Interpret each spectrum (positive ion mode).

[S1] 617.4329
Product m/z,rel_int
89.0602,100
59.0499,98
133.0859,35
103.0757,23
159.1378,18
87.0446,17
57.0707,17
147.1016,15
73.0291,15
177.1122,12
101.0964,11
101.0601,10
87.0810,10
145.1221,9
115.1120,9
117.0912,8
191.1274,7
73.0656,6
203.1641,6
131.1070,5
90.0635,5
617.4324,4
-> Low-mass fragments fit 147.1016 C7H15O3+, 133.0859 C6H13O3+, 131.1070 C7H15O2+, 117.0912 C6H13O2+, 115.1120 C7H15O+, 103.0757 C5H11O2+, 101.0964 C6H13O+, 101.0601 C5H9O2+, 89.0602 C4H9O2+, 87.0810 C5H11O+, 87.0446 C4H7O2+, 73.0291 C3H5O2+. It comes off at 2.1 min.

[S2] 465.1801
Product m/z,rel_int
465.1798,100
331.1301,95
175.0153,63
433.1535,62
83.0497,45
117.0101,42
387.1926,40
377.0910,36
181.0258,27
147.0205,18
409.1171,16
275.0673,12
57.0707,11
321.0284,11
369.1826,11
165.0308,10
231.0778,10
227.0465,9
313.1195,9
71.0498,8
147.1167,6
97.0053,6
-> Ion formula probably C20H35O8P2+. Another ion of the same compound would help confirm this. It comes off at 2.1 min.

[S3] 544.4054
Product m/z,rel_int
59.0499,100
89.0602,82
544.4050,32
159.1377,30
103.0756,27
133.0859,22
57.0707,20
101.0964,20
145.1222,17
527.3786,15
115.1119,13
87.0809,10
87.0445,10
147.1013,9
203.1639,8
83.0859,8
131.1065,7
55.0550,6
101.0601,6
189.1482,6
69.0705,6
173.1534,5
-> Ion formula probably C26H58NO10+. This spectrum alone may not be enough to confirm it. Estimated probability 0.72. It comes off at 2.1 min.
Annotated peaks: 544.4050: C26H58NO10+ (precursor); 203.1639: C11H23O3+; 189.1482: C10H21O3+; 173.1534: C10H21O2+; 159.1377: C9H19O2+; 147.1013: C7H15O3+; 145.1222: C8H17O2+; 133.0859: C6H13O3+; 131.1065: C7H15O2+; 115.1119: C7H15O+; 103.0756: C5H11O2+; 101.0964: C6H13O+; 101.0601: C5H9O2+; 89.0602: C4H9O2+; 87.0809: C5H11O+; 87.0445: C4H7O2+; 83.0859: C6H11+; 69.0705: C5H9+; 59.0499: C3H7O+; 57.0707: C4H9+; 55.0550: C4H7+

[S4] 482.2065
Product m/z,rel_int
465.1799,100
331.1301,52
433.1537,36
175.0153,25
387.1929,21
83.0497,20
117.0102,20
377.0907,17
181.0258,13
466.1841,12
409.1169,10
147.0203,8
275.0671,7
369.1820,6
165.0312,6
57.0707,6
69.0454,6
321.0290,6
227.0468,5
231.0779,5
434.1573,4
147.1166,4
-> Ion formula probably C20H38NO8P2+. It comes off at 2.1 min.

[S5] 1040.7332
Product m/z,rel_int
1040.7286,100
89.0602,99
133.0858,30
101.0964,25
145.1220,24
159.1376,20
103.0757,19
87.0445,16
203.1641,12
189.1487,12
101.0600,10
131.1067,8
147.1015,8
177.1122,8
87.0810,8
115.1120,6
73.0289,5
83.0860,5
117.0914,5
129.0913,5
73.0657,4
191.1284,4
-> Low-mass fragments fit 131.1067 C7H15O2+, 115.1120 C7H15O+, 103.0757 C5H11O2+, 101.0964 C6H13O+, 101.0600 C5H9O2+, 89.0602 C4H9O2+, 87.0810 C5H11O+, 87.0445 C4H7O2+, 83.0860 C6H11+, 73.0289 C3H5O2+. It comes off at 2.1 min.

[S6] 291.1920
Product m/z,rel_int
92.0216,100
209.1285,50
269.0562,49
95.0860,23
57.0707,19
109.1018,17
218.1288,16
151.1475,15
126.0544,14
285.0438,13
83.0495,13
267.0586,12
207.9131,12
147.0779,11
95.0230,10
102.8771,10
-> Low-mass fragments fit 109.1018 C8H13+, 95.0860 C7H11+, 83.0495 C5H7O+. It comes off at 2.1 min.

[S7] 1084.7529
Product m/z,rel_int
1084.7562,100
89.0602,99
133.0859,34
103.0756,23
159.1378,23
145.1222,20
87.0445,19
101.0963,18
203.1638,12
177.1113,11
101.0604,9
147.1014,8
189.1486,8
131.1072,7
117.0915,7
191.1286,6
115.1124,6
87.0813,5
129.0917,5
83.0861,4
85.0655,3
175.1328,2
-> Low-mass fragments fit 133.0859 C6H13O3+, 131.1072 C7H15O2+, 117.0915 C6H13O2+, 115.1124 C7H15O+, 103.0756 C5H11O2+, 101.0963 C6H13O+, 101.0604 C5H9O2+, 89.0602 C4H9O2+, 87.0445 C4H7O2+. It comes off at 2.1 min.

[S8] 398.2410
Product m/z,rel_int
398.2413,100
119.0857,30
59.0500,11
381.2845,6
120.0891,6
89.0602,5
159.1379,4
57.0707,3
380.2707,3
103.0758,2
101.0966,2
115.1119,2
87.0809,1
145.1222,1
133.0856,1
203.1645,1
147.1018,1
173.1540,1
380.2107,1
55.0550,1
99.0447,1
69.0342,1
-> Likely formula C21H33N3O3 ([M+Na]+, ion C21H33N3NaO3+). Another ion of the same compound would help confirm this. Estimated probability 0.75. It comes off at 2.1 min.
Annotated peaks: 398.2413: C21H33N3NaO3+ (precursor); 159.1379: C9H19O2+; 119.0857: C9H11+; 115.1119: C7H15O+; 103.0758: C5H11O2+; 101.0966: C6H13O+; 59.0500: C3H7O+; 57.0707: C4H9+

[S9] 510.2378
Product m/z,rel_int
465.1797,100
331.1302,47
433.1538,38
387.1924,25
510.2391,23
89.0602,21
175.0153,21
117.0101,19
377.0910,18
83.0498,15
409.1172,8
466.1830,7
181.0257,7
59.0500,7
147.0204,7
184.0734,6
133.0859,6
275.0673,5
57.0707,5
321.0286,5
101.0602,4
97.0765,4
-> Low-mass fragments fit 133.0859 C6H13O3+, 89.0602 C4H9O2+, 83.0498 C5H7O+. It comes off at 2.1 min.

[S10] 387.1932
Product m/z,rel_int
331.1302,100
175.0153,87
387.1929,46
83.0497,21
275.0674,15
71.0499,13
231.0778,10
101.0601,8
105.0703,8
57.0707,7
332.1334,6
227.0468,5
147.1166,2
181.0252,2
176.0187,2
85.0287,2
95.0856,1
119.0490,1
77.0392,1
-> Ion formula probably C21H27N2O5+. Estimated probability 0.75. It comes off at 2.2 min.
Annotated peaks: 387.1929: C21H27N2O5+ (precursor); 331.1302: C17H19N2O5+ (loss of C4H8); 275.0674: C13H11N2O5+ (loss of C8H16); 231.0778: C12H11N2O3+ (loss of C9H16O2); 227.0468: C12H7N2O3+ (loss of C9H20O2); 105.0703: C8H9+; 101.0601: C5H9O2+; 83.0497: C5H7O+; 71.0499: C4H7O+; 57.0707: C4H9+

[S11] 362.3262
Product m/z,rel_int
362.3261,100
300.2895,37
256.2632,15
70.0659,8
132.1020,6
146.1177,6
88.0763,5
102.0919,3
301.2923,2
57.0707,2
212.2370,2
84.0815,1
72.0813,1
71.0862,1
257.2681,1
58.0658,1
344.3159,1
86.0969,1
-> Ion formula C20H44NO4+; adduct and structure open. It comes off at 2.2 min.

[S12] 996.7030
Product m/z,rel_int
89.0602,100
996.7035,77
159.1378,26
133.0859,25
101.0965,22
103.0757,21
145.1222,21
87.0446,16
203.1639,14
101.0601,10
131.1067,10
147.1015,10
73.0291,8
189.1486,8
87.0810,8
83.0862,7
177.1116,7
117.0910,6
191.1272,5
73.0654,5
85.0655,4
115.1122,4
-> Low-mass fragments fit 133.0859 C6H13O3+, 131.1067 C7H15O2+, 117.0910 C6H13O2+, 103.0757 C5H11O2+, 101.0965 C6H13O+, 101.0601 C5H9O2+, 89.0602 C4H9O2+, 87.0810 C5H11O+, 87.0446 C4H7O2+, 83.0862 C6H11+, 73.0291 C3H5O2+. It comes off at 2.2 min.

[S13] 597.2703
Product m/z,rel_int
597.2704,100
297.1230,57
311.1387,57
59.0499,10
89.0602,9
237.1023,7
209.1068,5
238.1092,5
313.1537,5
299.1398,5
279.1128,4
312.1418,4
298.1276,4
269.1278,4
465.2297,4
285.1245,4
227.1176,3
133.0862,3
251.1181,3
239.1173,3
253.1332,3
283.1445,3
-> Ion formula probably C34H37N4O6+. It comes off at 2.2 min.

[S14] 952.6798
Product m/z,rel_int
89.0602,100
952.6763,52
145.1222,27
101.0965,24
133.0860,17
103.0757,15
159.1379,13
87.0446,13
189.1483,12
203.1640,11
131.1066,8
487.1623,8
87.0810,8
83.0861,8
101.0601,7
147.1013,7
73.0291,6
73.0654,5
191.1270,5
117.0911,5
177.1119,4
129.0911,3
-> Low-mass fragments fit 133.0860 C6H13O3+, 131.1066 C7H15O2+, 103.0757 C5H11O2+, 101.0965 C6H13O+, 101.0601 C5H9O2+, 89.0602 C4H9O2+, 87.0810 C5H11O+, 87.0446 C4H7O2+, 83.0861 C6H11+, 73.0654 C4H9O+, 73.0291 C3H5O2+. It comes off at 2.2 min.

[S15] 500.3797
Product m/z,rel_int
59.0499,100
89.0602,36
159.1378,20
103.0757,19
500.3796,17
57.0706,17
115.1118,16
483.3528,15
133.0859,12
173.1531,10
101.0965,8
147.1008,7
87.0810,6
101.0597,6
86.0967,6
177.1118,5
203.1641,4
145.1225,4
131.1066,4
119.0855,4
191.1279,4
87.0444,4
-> [M+NH4]+ of C24H50O9; a weak lead is CCCCOCCOCCOCCOCCOCCOCCOCCOCCOCCCC or something close to it. Likely class: Organooxygen compounds. Estimated probability 0.51. It comes off at 2.2 min.
Ranked candidates for C24H50O9 [M+NH4]+: CCCCOCCOCCOCCOCCOCCOCCOCCOCCOCCCC (0.28); CCCCOCCOCCOCC(C)OCC(C)OCC(C)OCC(C)OCCOCCO (in silico) (0.03); something else (0.69)
Annotated peaks: 500.3796: C24H54NO9+ (precursor); 203.1641: C11H23O3+; 177.1118: C8H17O4+; 159.1378: C9H19O2+; 145.1225: C8H17O2+; 133.0859: C6H13O3+; 131.1066: C7H15O2+; 119.0855: C9H11+; 115.1118: C7H15O+; 103.0757: C5H11O2+; 101.0965: C6H13O+; 101.0597: C5H9O2+; 89.0602: C4H9O2+; 87.0810: C5H11O+; 59.0499: C3H7O+; 57.0706: C4H9+

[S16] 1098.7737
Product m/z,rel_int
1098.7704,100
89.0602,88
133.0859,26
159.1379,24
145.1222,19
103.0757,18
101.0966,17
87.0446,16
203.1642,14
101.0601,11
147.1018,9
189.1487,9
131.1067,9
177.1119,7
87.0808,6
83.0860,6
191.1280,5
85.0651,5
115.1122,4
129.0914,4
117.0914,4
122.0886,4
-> Ion formula probably C53H112NO21+. Estimated probability 0.56. It comes off at 2.2 min.
Annotated peaks: 1098.7704: C53H112NO21+ (precursor); 203.1642: C11H23O3+; 191.1280: C9H19O4+; 189.1487: C10H21O3+; 177.1119: C8H17O4+; 159.1379: C9H19O2+; 147.1018: C7H15O3+; 145.1222: C8H17O2+; 133.0859: C6H13O3+; 131.1067: C7H15O2+; 129.0914: C7H13O2+; 117.0914: C6H13O2+; 115.1122: C7H15O+; 103.0757: C5H11O2+; 101.0966: C6H13O+; 101.0601: C5H9O2+; 89.0602: C4H9O2+; 87.0808: C5H11O+; 87.0446: C4H7O2+; 85.0651: C5H9O+; 83.0860: C6H11+

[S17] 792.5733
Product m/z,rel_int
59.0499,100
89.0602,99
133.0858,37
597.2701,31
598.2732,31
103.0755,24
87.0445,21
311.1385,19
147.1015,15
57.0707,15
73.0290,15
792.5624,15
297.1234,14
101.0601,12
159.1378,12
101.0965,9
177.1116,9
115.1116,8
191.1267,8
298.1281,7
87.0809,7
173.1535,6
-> Low-mass fragments fit 115.1116 C7H15O+, 103.0755 C5H11O2+, 101.0965 C6H13O+, 101.0601 C5H9O2+, 89.0602 C4H9O2+, 87.0809 C5H11O+, 87.0445 C4H7O2+, 73.0290 C3H5O2+. It comes off at 2.2 min.

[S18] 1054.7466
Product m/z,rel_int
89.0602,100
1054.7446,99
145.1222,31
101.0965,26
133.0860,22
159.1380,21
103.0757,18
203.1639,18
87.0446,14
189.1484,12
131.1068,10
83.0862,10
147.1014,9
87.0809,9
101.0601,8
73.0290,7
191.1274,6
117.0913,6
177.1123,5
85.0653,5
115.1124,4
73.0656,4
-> Low-mass fragments fit 159.1380 C9H19O2+, 133.0860 C6H13O3+, 131.1068 C7H15O2+, 117.0913 C6H13O2+, 103.0757 C5H11O2+, 101.0965 C6H13O+, 101.0601 C5H9O2+, 89.0602 C4H9O2+, 87.0809 C5H11O+, 87.0446 C4H7O2+, 83.0862 C6H11+, 73.0290 C3H5O2+. It comes off at 2.2 min.

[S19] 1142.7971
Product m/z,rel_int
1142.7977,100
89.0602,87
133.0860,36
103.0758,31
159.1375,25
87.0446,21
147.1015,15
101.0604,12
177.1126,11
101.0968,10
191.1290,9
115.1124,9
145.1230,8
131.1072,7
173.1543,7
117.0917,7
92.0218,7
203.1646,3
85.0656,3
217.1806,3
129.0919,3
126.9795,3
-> Low-mass fragments fit 173.1543 C10H21O2+, 145.1230 C8H17O2+, 133.0860 C6H13O3+, 131.1072 C7H15O2+, 117.0917 C6H13O2+, 115.1124 C7H15O+, 103.0758 C5H11O2+, 101.0968 C6H13O+, 101.0604 C5H9O2+, 89.0602 C4H9O2+, 87.0446 C4H7O2+. It comes off at 2.3 min.

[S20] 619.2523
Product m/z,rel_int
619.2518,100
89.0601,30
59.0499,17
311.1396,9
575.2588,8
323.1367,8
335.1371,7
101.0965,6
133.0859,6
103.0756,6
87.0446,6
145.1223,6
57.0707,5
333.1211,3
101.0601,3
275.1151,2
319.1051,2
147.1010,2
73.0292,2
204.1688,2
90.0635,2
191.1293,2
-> Likely formula C34H36N4O6 ([M+Na]+, ion C34H36N4NaO6+). Likely class: Tetrapyrroles and derivatives. Another ion of the same compound would help confirm this. Estimated probability 0.76. It comes off at 2.3 min.
Annotated peaks: 619.2518: C34H36N4NaO6+ (precursor); 319.1051: C14H15N4O5+; 311.1396: C18H19N2O3+; 275.1151: C13H15N4O3+; 145.1223: C8H17O2+; 103.0756: C5H11O2+; 101.0965: C6H13O+; 101.0601: C5H9O2+; 87.0446: C4H7O2+; 73.0292: C3H5O2+; 59.0499: C3H7O+; 57.0707: C4H9+

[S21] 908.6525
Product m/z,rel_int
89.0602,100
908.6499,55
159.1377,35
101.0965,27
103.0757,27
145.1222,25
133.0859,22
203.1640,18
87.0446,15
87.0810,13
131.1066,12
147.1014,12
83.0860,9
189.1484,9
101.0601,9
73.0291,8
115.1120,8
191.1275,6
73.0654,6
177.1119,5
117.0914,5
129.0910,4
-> Low-mass fragments fit 133.0859 C6H13O3+, 131.1066 C7H15O2+, 115.1120 C7H15O+, 103.0757 C5H11O2+, 101.0965 C6H13O+, 101.0601 C5H9O2+, 89.0602 C4H9O2+, 87.0810 C5H11O+, 87.0446 C4H7O2+, 83.0860 C6H11+, 73.0654 C4H9O+, 73.0291 C3H5O2+. It comes off at 2.3 min.

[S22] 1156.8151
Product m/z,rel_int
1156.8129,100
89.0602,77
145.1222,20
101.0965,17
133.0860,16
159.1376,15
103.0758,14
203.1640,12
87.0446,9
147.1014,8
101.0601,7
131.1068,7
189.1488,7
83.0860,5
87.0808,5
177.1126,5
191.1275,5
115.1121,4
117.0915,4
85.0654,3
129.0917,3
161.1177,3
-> Low-mass fragments fit 133.0860 C6H13O3+, 131.1068 C7H15O2+, 115.1121 C7H15O+, 103.0758 C5H11O2+, 101.0965 C6H13O+, 101.0601 C5H9O2+, 89.0602 C4H9O2+, 87.0808 C5H11O+, 87.0446 C4H7O2+, 83.0860 C6H11+. It comes off at 2.3 min.

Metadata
Organism or sample type: Homo sapiens
MS platform: Q-Exactive MS
Study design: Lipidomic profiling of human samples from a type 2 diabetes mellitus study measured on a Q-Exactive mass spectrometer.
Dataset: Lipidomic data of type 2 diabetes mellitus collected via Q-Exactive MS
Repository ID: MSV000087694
